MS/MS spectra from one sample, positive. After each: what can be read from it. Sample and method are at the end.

{"spectrum_id": "F1", "selected_ion_mz": 449.1489, "charge": "1+", "masses": [337.0236,393.0860,260.9923,449.1524,147.1169,195.0987,151.0722,165.0882,273.0898,163.0151,165.0320,239.0474,91.0546,194.0771], "heights": [100,64,39,14,12,10,8,6,4,4,3,3,2,2], "annotation": ["C11H15O8P2+ (C8H16 lost)","C15H23O8P2+ (C4H8 lost)","C5H11O8P2+ (C14H20 lost)","C19H31O8P2+ (precursor)","C11H15+","","","","C12H18O5P+ (C7H13O3P lost)","","","","",""]}
Call: Tentative composition C19H31O8P2+. A better scan would help confirm this. tR 180 s.
Ranked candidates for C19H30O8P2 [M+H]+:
- CC(C)(C)c1ccc(OP2(=O)OCC3(COP(=O)(O)OC3)CO2)c(C(C)(C)C)c1 0.32
- something else 0.68

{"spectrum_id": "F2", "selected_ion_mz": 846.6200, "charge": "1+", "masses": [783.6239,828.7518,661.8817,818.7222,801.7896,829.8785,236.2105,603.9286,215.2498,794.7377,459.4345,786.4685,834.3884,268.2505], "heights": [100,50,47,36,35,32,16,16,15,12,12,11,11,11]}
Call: Tentative composition C46H89NO10P+. Much of the strong signal is not assigned to this ion. tR 194 s.

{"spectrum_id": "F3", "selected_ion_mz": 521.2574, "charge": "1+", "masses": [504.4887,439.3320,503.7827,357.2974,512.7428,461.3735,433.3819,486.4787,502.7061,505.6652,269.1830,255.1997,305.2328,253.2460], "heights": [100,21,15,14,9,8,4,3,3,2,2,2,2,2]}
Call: Tentative composition C22H42NaO12+. Another ion of the same compound would help confirm this. tR 198 s.

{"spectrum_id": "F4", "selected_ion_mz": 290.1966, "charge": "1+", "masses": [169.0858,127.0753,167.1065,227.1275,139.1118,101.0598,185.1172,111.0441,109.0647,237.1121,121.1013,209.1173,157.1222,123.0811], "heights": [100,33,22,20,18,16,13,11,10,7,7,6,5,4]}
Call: Tentative composition C14H28NO5+. Much of the strong signal is not assigned to this ion. tR 244 s.

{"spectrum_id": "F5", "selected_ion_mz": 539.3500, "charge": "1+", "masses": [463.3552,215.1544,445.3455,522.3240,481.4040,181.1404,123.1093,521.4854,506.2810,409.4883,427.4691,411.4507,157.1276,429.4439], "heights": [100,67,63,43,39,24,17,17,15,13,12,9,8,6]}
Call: Losses from the precursor: NH3 to 522.3240. Tentative formulas, best first: C32H47N2O5+ (score 0.23, explains 39%). tR 289 s.

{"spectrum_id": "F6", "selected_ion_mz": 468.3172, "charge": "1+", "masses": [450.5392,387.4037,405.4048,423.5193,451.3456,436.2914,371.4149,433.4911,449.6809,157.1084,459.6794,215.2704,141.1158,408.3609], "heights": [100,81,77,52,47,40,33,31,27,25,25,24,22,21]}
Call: Losses from the precursor: CH4O to 436.2914. tR 297 s.

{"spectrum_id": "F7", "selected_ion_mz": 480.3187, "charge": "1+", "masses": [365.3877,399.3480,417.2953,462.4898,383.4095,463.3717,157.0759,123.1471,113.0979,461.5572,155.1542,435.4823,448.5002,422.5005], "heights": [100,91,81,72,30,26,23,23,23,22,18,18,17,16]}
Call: Small ions: 157.0759 C10H9N2+, 155.1542 C9H19N2+. tR 324 s.

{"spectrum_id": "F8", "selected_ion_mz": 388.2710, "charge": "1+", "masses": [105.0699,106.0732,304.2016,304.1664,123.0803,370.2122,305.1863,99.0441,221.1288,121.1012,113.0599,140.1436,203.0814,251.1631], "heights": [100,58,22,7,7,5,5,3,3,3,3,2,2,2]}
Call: Small ions: 105.0699 C8H9+. tR 407 s.

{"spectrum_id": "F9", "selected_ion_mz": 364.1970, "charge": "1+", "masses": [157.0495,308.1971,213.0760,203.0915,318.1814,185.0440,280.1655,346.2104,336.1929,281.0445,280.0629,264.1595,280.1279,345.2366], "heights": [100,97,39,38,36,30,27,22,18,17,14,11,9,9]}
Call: Unknown. tR 443 s.

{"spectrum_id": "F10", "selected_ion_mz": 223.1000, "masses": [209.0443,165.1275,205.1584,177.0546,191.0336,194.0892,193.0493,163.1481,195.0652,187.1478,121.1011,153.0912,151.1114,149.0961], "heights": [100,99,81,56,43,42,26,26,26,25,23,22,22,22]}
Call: Small ions: 121.1011 C9H13+. tR 454 s.

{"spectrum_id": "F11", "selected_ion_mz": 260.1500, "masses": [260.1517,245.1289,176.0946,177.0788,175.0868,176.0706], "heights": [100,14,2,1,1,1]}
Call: No annotation. tR 506 s.

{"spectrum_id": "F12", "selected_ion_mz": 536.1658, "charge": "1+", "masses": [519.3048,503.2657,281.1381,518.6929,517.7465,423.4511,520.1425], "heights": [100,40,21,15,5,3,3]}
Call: Likely siloxane background ion. A better scan would help confirm this. tR 578 s.

{"spectrum_id": "F13", "selected_ion_mz": 459.2662, "charge": "1+", "masses": [403.2033,347.1407,459.2669,291.0778], "heights": [100,23,9,3], "annotation": ["C23H32O4P+ (C4H8 lost)","C19H24O4P+ (C8H16 lost)","C27H40O4P+ (precursor)",""]}
Call: Tentative composition C27H40O4P+. tR 997 s.

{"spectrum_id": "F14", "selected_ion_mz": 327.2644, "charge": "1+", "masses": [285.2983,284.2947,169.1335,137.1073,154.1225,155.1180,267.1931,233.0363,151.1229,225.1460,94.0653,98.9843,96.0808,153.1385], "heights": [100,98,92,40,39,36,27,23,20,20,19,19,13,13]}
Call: Small ions: 153.1385 C9H17N2+, 151.1229 C9H15N2+, 137.1073 C8H13N2+, 96.0808 C6H10N+, 94.0653 C6H8N+. tR 1056 s.

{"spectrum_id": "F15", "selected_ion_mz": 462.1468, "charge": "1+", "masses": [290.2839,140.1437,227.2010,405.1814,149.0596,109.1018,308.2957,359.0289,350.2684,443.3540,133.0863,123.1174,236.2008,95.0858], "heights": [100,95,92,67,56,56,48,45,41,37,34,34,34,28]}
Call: Small ions: 140.1437 C9H18N+, 123.1174 C9H15+, 109.1018 C8H13+, 95.0858 C7H11+. tR 1165 s.

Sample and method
Species: Homo sapiens
Mass spectrometer: LTQ Orbitrap Velos
Study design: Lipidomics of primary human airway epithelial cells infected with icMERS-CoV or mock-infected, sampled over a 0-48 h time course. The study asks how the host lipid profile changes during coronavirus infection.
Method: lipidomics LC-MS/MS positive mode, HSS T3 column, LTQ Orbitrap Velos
Treatment: mock infection
Time: 12 h
Material: primary human airway epithelial cells
Study: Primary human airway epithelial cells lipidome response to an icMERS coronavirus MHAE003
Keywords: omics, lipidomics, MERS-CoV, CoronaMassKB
